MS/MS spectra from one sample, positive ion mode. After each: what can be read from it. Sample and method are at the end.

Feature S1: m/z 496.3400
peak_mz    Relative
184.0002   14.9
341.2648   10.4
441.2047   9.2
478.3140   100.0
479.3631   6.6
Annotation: Composition C24H51NO7P+; not identified further. A better scan would help confirm this. Some main peaks are unassigned, so the spectrum may be mixed. tR 22.5 min.

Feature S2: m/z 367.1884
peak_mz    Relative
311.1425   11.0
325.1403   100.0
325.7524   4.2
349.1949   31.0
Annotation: Ion formula probably C23H27O4+. A better scan would help confirm this. tR 22.6 min.

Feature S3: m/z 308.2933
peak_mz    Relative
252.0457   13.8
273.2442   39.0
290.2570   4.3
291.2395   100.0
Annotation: Ion formula probably C20H38NO+. A better scan would help confirm this. Some main peaks are unassigned, so the spectrum may be mixed. tR 23.1 min.

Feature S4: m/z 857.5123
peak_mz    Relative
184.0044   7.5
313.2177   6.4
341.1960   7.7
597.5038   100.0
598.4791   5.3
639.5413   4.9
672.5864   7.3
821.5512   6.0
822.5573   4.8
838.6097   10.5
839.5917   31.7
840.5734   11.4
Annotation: A weak lead: PI 36:5, C45H77O13P, [M+H]+. A better scan would help confirm this. (p = 0.70). tR 23.5 min.

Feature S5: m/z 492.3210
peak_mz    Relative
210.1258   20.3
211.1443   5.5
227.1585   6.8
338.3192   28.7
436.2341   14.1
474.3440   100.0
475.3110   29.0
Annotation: Ion formula probably C28H47NO4P+. This ion alone may not settle the call. Some main peaks are unassigned, so the spectrum may be mixed. tR 23.6 min.

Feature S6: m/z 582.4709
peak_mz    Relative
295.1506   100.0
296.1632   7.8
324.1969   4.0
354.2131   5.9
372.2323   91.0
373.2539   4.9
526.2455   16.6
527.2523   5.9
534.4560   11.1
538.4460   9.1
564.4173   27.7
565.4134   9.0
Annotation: Ion formula probably C34H64NO6+. A better scan would help confirm this. tR 23.6 min.

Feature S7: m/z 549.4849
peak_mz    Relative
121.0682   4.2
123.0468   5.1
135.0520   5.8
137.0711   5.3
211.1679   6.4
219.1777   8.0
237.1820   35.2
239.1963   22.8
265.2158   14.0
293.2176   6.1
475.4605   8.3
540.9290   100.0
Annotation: Composition C35H65O4+; not identified further. A better scan would help confirm this. Some main peaks are unassigned, so the spectrum may be mixed. tR 23.9 min.

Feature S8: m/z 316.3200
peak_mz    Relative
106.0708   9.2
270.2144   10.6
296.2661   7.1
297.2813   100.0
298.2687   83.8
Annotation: Ion formula probably C19H42NO2+. A better scan would help confirm this. tR 23.9 min.

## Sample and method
Species: Homo sapiens
Acquired on: LTQ Orbitrap Velos
Preparation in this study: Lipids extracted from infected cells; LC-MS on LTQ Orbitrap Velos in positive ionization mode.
Treatment: mock infection
Method: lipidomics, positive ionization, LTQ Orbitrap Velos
Dose: MOI 5
Material: cells
Time: 60 h post-infection
Strain: 2B4
Title: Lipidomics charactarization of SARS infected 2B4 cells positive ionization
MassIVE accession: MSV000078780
